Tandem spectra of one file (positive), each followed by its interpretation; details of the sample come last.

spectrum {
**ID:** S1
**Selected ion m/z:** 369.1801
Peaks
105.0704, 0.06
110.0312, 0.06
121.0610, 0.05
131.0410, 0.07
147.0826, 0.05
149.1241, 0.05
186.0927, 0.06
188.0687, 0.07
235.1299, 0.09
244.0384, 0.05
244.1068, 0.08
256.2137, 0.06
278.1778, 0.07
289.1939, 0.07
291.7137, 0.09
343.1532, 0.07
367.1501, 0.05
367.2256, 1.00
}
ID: Ion formula probably C21H25N2O4+. Observed at 7.3 min.

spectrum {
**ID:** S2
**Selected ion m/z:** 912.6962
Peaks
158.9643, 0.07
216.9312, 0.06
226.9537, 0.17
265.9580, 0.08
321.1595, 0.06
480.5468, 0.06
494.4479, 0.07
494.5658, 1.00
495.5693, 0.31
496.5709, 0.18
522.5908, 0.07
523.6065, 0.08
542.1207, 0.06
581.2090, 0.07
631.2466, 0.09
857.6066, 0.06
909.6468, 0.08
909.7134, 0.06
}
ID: Ion formula probably C48H98NO14+. A better scan would help confirm this. Observed at 11.6 min.
Peak formulas, by exact mass: m/z 480.5468 C33H70N+; m/z 494.5658 C34H72N+; m/z 522.5908 C36H76N+

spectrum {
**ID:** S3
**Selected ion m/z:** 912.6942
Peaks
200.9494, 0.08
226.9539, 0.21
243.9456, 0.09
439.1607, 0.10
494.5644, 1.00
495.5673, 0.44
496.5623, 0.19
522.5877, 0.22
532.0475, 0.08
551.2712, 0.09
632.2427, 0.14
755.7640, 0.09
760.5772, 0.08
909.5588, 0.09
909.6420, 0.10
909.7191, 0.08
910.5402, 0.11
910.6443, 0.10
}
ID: Ion formula probably C48H98NO14+. A better scan would help confirm this. Observed at 11.7 min.
Peak formulas, by exact mass: m/z 200.9494 C2HO11+; m/z 494.5644 C34H72N+

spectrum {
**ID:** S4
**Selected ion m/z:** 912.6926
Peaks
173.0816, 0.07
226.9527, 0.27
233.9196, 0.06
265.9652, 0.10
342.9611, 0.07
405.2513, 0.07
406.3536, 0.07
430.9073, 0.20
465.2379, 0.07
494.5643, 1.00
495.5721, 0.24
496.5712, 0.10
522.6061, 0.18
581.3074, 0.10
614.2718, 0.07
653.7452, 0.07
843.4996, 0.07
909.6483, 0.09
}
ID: Ion formula probably C48H98NO14+. A better scan would help confirm this. Observed at 11.7 min.
Peak formulas, by exact mass: m/z 173.0816 C8H13O4+; m/z 265.9652 C2H4NO14+; m/z 406.3536 C22H48NO5+; m/z 494.5643 C34H72N+

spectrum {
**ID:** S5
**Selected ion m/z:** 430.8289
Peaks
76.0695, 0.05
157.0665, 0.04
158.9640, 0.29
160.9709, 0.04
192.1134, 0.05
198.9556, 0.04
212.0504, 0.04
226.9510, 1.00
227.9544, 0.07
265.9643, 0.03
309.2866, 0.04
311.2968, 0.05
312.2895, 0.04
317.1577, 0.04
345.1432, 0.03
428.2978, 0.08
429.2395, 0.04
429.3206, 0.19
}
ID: Likely inorganic or metal-containing ion. Observed at 12.3 min.

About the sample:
Organism or sample type: Cyanobacteria
MS platform: maXis
Preparation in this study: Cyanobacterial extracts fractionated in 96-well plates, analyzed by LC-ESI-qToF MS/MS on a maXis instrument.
Method: LC-ESI-qToF MS/MS, maXis
Data set: Cyanobacteria
Repository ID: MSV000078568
